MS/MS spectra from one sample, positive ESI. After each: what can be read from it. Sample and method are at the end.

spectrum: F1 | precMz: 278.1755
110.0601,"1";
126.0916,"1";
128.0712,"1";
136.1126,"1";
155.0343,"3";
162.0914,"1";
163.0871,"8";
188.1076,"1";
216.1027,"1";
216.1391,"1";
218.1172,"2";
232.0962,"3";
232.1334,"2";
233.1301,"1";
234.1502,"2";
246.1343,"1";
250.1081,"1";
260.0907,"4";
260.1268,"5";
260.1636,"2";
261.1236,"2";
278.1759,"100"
Ion formula probably C16H24NO3+. RT 131 s.

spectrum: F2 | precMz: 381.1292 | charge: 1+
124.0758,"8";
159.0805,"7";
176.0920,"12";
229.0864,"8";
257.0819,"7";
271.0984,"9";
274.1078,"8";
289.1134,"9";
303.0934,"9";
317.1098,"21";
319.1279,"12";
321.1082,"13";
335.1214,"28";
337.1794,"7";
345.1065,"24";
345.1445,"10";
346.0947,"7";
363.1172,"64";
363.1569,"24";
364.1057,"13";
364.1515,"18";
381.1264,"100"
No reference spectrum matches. No confident formula. Neutral losses: C2H4O2 to 321.1082. Small ions: 124.0758 C7H10NO+. RT 133 s.

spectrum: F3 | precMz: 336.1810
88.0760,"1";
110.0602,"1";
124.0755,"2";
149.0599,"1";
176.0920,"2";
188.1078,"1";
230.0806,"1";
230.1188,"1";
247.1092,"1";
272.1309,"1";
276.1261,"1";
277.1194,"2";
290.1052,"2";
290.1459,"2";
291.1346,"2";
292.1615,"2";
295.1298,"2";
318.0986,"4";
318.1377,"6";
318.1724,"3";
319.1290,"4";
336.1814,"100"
Ion formula probably C18H26NO5+. This scan alone may not settle the call. RT 138 s.

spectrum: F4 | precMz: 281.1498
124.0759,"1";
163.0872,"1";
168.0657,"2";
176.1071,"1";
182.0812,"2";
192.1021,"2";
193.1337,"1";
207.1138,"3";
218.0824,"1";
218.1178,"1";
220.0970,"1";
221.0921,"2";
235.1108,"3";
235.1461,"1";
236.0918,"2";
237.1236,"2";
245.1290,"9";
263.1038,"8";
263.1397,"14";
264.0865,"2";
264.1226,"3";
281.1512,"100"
The ion is C14H21N2O4+. This scan alone may not settle the call. RT 138 s.
Annotated peaks: 281.1512 = precursor | 264.1226 = C14H18NO4+ (loss of NH3) | 263.1397 = C14H19N2O3+ (loss of H2O) | 245.1290 = C14H17N2O2+ (loss of 2 H2O) | 237.1236 = C12H17N2O3+ (loss of C2H4O) | 236.0918 = C12H14NO4+ (loss of C2H7N) | 221.0921 = C11H13N2O3+ (loss of C3H8O) | 220.0970 = C12H14NO3+ (loss of C2H7NO) | 218.1178 = C13H16NO2+ (loss of CH5NO2) | 218.0824 = C12H12NO3+ (loss of C2H9NO) | 207.1138 = C11H15N2O2+ (loss of C3H6O2) | 193.1337 = C11H17N2O+ (loss of C3H4O3) | 192.1021 = C11H14NO2+ (loss of C3H7NO2) | 182.0812 = C9H12NO3+ (loss of C5H9NO) | 176.1071 = C11H14NO+ | 168.0657 = C8H10NO3+ | 163.0872 = C9H11N2O+ | 124.0759 = C7H10NO+

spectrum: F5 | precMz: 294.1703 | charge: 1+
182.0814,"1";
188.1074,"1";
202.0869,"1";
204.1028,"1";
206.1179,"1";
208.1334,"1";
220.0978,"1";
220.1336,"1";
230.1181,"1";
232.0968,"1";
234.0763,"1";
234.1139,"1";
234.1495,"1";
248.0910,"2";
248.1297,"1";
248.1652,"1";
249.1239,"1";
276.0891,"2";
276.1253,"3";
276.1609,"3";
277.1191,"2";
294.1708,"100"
Ion formula probably C16H24NO4+. RT 138 s.

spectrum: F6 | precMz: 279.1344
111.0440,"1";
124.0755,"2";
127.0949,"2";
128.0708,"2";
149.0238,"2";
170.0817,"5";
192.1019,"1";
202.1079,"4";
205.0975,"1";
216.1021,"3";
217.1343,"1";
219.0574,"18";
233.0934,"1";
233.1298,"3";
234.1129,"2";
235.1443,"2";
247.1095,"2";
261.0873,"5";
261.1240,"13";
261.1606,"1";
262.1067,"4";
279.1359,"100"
The ion is C14H19N2O4+. This scan alone may not settle the call. RT 139 s.
Annotated peaks: 279.1359 = precursor | 261.1240 = C14H17N2O3+ (loss of H2O) | 235.1443 = C13H19N2O2+ (loss of CO2) | 234.1129 = C13H16NO3+ (loss of CH3NO) | 233.1298 = C13H17N2O2+ (loss of CH2O2) | 233.0934 = C12H13N2O3+ (loss of C2H6O) | 217.1343 = C13H17N2O+ (loss of CH2O3) | 216.1021 = C13H14NO2+ (loss of CH5NO2) | 205.0975 = C11H13N2O2+ (loss of C3H6O2) | 202.1079 = C9H16NO4+ (loss of C5H3N) | 192.1019 = C11H14NO2+ (loss of C3H5NO2) | 170.0817 = C8H12NO3+ | 149.0238 = C8H5O3+ | 128.0708 = C6H10NO2+ | 124.0755 = C7H10NO+ | 111.0440 = C6H7O2+

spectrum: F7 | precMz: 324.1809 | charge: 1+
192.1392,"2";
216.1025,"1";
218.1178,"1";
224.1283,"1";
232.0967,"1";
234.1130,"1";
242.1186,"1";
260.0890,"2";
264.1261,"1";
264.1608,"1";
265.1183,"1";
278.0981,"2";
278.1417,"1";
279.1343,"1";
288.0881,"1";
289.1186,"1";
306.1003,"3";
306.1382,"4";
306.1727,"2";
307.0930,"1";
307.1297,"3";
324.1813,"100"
Ion formula probably C17H26NO5+. RT 141 s.

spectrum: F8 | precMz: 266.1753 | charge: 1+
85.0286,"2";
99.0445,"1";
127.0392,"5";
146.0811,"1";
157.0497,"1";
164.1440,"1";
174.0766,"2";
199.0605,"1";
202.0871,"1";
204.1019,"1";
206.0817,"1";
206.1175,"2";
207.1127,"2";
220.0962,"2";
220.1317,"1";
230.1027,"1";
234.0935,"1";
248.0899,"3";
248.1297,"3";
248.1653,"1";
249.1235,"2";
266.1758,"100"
Ion formula probably C15H24NO3+. This scan alone may not settle the call. RT 141 s.

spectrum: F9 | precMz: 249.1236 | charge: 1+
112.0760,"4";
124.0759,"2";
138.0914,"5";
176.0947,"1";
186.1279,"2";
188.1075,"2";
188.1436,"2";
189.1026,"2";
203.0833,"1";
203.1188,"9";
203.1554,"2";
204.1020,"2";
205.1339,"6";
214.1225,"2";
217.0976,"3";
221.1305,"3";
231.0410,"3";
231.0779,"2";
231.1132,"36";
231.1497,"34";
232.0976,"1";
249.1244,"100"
Ion formula probably C13H17N2O3+. RT 148 s.
Annotated peaks: 249.1244 = precursor | 232.0976 = C13H14NO3+ (loss of NH3) | 231.1132 = C13H15N2O2+ (loss of H2O) | 217.0976 = C12H13N2O2+ (loss of CH4O) | 205.1339 = C12H17N2O+ (loss of CO2) | 204.1020 = C12H14NO2+ (loss of CH3NO) | 203.1188 = C12H15N2O+ (loss of CH2O2) | 189.1026 = C11H13N2O+ (loss of C2H4O2) | 188.1075 = C12H14NO+ (loss of CH3NO2) | 138.0914 = C8H12NO+ | 124.0759 = C7H10NO+ | 112.0760 = C6H10NO+

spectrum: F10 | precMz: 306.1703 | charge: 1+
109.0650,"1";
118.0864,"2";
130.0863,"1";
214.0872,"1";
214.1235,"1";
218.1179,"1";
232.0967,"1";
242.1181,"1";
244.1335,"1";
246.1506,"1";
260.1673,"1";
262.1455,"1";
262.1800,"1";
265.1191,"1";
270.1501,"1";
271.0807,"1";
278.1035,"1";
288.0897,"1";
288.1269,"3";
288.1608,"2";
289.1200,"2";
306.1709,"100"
The ion is C17H24NO4+. RT 148 s.

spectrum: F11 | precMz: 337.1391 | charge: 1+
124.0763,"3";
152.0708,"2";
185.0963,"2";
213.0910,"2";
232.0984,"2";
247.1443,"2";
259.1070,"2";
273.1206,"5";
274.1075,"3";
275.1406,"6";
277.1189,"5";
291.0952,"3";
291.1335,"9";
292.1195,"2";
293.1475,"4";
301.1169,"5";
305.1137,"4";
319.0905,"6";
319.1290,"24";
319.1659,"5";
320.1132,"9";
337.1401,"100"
Ion formula probably C16H21N2O6+. RT 148 s.
Annotated peaks: 337.1401 = precursor | 320.1132 = C16H18NO6+ (loss of NH3) | 319.1290 = C16H19N2O5+ (loss of H2O) | 305.1137 = C15H17N2O5+ (loss of CH4O) | 291.1335 = C15H19N2O4+ (loss of CH2O2) | 277.1189 = C14H17N2O4+ (loss of C2H4O2) | 274.1075 = C15H16NO4+ (loss of CH5NO2) | 273.1206 = C12H19NO6+• | 247.1443 = C14H19N2O2+ (loss of C2H2O4) | 213.0910 = C14H13O2+ | 185.0963 = C13H13O+ | 152.0708 = C8H10NO2+ | 124.0763 = C7H10NO+

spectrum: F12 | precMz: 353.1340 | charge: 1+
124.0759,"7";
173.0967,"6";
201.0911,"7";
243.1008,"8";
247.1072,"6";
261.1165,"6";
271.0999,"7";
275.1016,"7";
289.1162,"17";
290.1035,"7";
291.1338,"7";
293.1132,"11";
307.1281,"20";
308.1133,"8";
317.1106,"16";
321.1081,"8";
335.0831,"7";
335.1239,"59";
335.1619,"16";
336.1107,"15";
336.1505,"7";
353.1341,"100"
Ion formula probably C16H21N2O7+. RT 149 s.
Annotated peaks: 353.1341 = precursor | 335.1239 = C16H19N2O6+ (loss of H2O) | 321.1081 = C15H17N2O6+ (loss of CH4O) | 308.1133 = C15H18NO6+ (loss of CH3NO) | 293.1132 = C14H17N2O5+ (loss of C2H4O2) | 291.1338 = C15H19N2O4+ (loss of CH2O3) | 290.1035 = C15H16NO5+ (loss of CH5NO2) | 289.1162 = C12H19NO7+• | 247.1072 = C13H15N2O3+ | 201.0911 = C13H13O2+ | 173.0967 = C12H13O+ | 124.0759 = C7H10NO+

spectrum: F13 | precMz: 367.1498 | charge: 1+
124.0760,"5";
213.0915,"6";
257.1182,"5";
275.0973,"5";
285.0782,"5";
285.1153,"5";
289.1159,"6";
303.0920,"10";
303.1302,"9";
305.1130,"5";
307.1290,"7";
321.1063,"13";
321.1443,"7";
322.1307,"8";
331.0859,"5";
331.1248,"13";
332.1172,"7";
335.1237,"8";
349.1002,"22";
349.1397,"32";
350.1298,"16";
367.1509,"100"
The ion is C17H23N2O7+. This scan alone may not settle the call. RT 149 s.
Annotated peaks: 367.1509 = precursor | 349.1397 = C17H21N2O6+ (loss of H2O) | 335.1237 = C16H19N2O6+ (loss of CH4O) | 321.1443 = C16H21N2O5+ (loss of CH2O2) | 307.1290 = C15H19N2O5+ (loss of C2H4O2) | 305.1130 = C15H17N2O5+ (loss of C2H6O2) | 289.1159 = C12H19NO7+• | 257.1182 = C16H17O3+ | 213.0915 = C14H13O2+ | 124.0760 = C7H10NO+

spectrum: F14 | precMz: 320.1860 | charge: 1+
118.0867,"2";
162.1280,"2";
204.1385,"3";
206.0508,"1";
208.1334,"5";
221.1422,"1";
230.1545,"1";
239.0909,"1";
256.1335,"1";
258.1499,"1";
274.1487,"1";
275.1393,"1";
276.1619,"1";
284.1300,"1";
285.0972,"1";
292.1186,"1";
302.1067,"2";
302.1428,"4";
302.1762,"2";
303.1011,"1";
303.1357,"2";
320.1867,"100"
Ion formula probably C18H26NO4+. RT 153 s.

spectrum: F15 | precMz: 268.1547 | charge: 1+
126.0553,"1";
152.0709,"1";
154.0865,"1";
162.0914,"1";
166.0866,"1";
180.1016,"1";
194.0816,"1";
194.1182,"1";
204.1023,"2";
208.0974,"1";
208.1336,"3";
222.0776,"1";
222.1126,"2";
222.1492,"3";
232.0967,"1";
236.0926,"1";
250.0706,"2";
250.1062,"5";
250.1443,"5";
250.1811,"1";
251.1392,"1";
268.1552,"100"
The ion is C14H22NO4+. RT 153 s.
Annotated peaks: 268.1552 = precursor | 250.1443 = C14H20NO3+ (loss of H2O) | 222.1492 = C13H20NO2+ (loss of CH2O2) | 222.1126 = C12H16NO3+ (loss of C2H6O) | 208.1336 = C12H18NO2+ (loss of C2H4O2) | 208.0974 = C11H14NO3+ (loss of C3H8O) | 204.1023 = C12H14NO2+ (loss of C2H8O2) | 194.1182 = C11H16NO2+ (loss of C3H6O2) | 194.0816 = C10H12NO3+ (loss of C4H10O) | 180.1016 = C10H14NO2+ (loss of C4H8O2) | 166.0866 = C9H12NO2+ | 162.0914 = C10H12NO+ | 154.0865 = C8H12NO2+ | 152.0709 = C8H10NO2+ | 126.0553 = C6H8NO2+

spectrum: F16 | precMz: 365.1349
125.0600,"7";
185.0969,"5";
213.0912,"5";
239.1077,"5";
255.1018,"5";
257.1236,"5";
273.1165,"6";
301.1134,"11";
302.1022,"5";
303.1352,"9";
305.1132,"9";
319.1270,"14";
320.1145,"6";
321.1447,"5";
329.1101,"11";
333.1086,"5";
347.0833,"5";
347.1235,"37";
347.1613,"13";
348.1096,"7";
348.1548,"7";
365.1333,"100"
Ion formula probably C17H21N2O7+. This scan alone may not settle the call. RT 154 s.
Annotated peaks: 365.1333 = precursor | 347.1235 = C17H19N2O6+ (loss of H2O) | 333.1086 = C16H17N2O6+ (loss of CH4O) | 321.1447 = C16H21N2O5+ (loss of CO2) | 305.1132 = C15H17N2O5+ (loss of C2H4O2) | 303.1352 = C16H19N2O4+ (loss of CH2O3) | 302.1022 = C16H16NO5+ (loss of CH5NO2) | 255.1018 = C16H15O3+ | 239.1077 = C16H15O2+ | 213.0912 = C14H13O2+ | 185.0969 = C13H13O+ | 125.0600 = C7H9O2+

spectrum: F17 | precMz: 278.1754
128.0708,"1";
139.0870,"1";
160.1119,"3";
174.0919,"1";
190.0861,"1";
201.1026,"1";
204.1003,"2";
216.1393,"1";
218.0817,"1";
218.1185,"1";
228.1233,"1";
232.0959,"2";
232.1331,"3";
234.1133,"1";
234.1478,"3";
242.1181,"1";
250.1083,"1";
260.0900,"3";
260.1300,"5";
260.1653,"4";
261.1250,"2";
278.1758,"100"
Ion formula probably C16H24NO3+. RT 155 s.

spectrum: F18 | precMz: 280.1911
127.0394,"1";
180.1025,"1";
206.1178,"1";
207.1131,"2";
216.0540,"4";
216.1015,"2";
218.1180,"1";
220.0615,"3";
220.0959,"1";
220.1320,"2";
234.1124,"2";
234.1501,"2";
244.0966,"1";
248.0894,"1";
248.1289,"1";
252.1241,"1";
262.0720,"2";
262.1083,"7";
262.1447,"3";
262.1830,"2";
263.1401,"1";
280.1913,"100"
Ion formula probably C16H26NO3+. This scan alone may not settle the call. RT 160 s.

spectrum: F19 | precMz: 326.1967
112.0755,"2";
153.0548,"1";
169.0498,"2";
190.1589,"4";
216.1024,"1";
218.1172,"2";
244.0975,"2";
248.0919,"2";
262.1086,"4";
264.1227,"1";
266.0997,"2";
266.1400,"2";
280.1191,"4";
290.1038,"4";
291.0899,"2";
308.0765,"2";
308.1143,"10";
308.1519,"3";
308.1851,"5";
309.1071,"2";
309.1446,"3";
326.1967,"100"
Reads as calcium adduct ion (CaC11H32N3O5+). RT 162 s.

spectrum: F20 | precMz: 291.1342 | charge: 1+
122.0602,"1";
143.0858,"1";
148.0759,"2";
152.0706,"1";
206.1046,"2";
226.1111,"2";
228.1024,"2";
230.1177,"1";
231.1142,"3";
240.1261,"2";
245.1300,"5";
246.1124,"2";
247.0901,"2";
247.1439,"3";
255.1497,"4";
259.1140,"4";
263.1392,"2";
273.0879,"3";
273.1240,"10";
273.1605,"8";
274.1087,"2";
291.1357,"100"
Ion formula probably C15H19N2O4+. RT 164 s.
Annotated peaks: 291.1357 = precursor | 274.1087 = C15H16NO4+ (loss of NH3) | 273.1240 = C15H17N2O3+ (loss of H2O) | 263.1392 = C14H19N2O3+ (loss of CO) | 247.1439 = C14H19N2O2+ (loss of CO2) | 246.1124 = C14H16NO3+ (loss of CH3NO) | 230.1177 = C14H16NO2+ (loss of CH3NO2) | 228.1024 = C14H14NO2+ (loss of CH5NO2) | 226.1111 = C14H14N2O+• | 206.1046 = C11H14N2O2+• | 152.0706 = C8H10NO2+ | 148.0759 = C9H10NO+ | 143.0858 = C11H11+ | 122.0602 = C7H8NO+

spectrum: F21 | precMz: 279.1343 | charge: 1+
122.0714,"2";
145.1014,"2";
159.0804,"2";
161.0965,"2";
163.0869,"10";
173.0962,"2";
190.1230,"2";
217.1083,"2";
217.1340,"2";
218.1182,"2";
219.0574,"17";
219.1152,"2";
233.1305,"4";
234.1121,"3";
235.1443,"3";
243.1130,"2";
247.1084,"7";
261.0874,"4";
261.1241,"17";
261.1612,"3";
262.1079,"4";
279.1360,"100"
The ion is C14H19N2O4+. RT 164 s.
Annotated peaks: 279.1360 = precursor | 262.1079 = C14H16NO4+ (loss of NH3) | 261.1241 = C14H17N2O3+ (loss of H2O) | 247.1084 = C13H15N2O3+ (loss of CH4O) | 243.1130 = C14H15N2O2+ (loss of 2 H2O) | 235.1443 = C13H19N2O2+ (loss of CO2) | 234.1121 = C13H16NO3+ (loss of CH3NO) | 218.1182 = C13H16NO2+ (loss of CH3NO2) | 217.1340 = C13H17N2O+ (loss of CH2O3) | 190.1230 = C12H16NO+ (loss of C2H3NO3) | 173.0962 = C12H13O+ | 163.0869 = C9H11N2O+ | 161.0965 = C11H13O+ | 159.0804 = C11H11O+ | 145.1014 = C11H13+

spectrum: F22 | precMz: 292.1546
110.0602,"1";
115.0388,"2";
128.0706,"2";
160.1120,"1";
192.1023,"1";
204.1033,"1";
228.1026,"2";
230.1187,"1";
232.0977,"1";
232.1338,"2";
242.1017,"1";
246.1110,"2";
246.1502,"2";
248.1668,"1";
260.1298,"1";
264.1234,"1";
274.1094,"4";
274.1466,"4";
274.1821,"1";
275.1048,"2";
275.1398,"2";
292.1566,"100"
The ion is C16H22NO4+. RT 165 s.
Annotated peaks: 292.1566 = precursor | 264.1234 = C14H18NO4+ (loss of C2H4) | 246.1502 = C15H20NO2+ (loss of CH2O2) | 232.1338 = C14H18NO2+ (loss of C2H4O2) | 232.0977 = C13H14NO3+ (loss of C3H8O) | 230.1187 = C14H16NO2+ (loss of C2H6O2) | 228.1026 = C14H14NO2+ (loss of C2H8O2) | 192.1023 = C11H14NO2+ | 160.1120 = C11H14N+ | 128.0706 = C6H10NO2+ | 115.0388 = C5H7O3+ | 110.0602 = C6H8NO+
Candidates for C16H21NO4 [M+H]+, with the chance of each: 4-cyano-4-(3,4-dimethoxyphenyl)-5-methylhexanoic acid, COc1ccc(C(C#N)(CCC(=O)O)C(C)C)cc1OC, p=0.19 | CCN(CC)c1ccc2c(c1)OC(=O)C(CC(=O)O)C2C, p=0.05 | something else, p=0.76

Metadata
Source given for the study: environmental samples
Acquired on: Q Exactive
Method: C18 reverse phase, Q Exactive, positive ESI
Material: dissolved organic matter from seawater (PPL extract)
Extract: solid phase extraction (PPL), methanol
Dataset: Lab ETNP 2017 and 2018
